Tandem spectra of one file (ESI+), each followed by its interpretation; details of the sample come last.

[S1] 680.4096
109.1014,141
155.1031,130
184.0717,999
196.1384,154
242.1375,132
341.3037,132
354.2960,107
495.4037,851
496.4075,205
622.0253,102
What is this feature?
A weak lead: PS 27:1;O, C33H62NO11P, [M+H]+. RT = 8.1 min.
Peaks:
  495.4037: C30H55O5+
  341.3037: C21H41O3+
  242.1375: C12H20NO4+
  184.0717: C5H15NO4P+
  109.1014: C8H13+

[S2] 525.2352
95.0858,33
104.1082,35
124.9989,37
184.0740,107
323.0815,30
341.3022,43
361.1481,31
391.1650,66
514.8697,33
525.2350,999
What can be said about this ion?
Low-mass fragments fit 95.0858 C7H11+. RT = 8.7 min

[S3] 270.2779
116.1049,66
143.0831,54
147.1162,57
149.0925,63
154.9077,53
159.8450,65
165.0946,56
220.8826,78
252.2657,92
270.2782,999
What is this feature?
Ion formula probably C17H36NO+. RT = 8.4 min

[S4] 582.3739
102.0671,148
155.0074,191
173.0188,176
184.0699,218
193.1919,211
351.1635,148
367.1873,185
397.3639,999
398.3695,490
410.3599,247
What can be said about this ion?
Ion formula probably C28H57NO9P+. A better scan would help confirm this. RT = 8.5 min

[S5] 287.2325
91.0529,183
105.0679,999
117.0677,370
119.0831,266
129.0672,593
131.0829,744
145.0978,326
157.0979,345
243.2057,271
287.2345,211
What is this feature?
Unassigned. RT = 8.6 min

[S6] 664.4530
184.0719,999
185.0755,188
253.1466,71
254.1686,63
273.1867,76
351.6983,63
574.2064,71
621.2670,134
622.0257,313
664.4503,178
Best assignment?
Ion formula probably C34H67NO9P+. RT = 8.1 min.
Peaks:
  664.4503: C34H67NO9P+ (precursor)
  184.0719: C5H15NO4P+

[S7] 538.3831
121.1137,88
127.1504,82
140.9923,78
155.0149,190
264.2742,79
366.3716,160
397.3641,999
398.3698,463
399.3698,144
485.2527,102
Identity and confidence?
Ion formula probably C27H57NO7P+. RT = 8.6 min.
Peaks:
  397.3641: C25H49O3+
  366.3716: C24H48NO+

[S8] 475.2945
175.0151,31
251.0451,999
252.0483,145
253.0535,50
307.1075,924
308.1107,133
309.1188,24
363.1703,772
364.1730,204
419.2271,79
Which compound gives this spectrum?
Ion C28H44O4P+, likely [M+H]+ of C28H43O4P; structure open. RT = 8.2 min.
Structure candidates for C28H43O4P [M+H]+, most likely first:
  bis(2,4-ditert-butylphenyl) hydrogen phosphate, CC(C)(C)c1ccc(OP(=O)(O)Oc2ccc(C(C)(C)C)cc2C(C)(C)C)c(C(C)(C)C)c1 30%
  bis(2,6-ditert-butylphenyl) hydrogen phosphate, CC(C)(C)c1cccc(C(C)(C)C)c1OP(=O)(O)Oc1c(C(C)(C)C)cccc1C(C)(C)C 7%
  CC(C)(C)CC(C)(C)c1ccc(OP(=O)(O)Oc2ccc(C(C)(C)CC(C)(C)C)cc2)cc1 4%
  bis(3,5-ditert-butylphenyl) hydrogen phosphate, CC(C)(C)c1cc(OP(=O)(O)Oc2cc(C(C)(C)C)cc(C(C)(C)C)c2)cc(C(C)(C)C)c1 3%
  something else 56%
Peaks:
  363.1703: C20H28O4P+
  307.1075: C16H20O4P+
  251.0451: C12H12O4P+

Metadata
Source: Homo sapiens
MS platform: maXis
Preparation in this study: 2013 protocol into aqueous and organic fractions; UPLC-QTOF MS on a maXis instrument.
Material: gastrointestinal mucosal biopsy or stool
Method: organic extract, maXis
Project: Human dataset
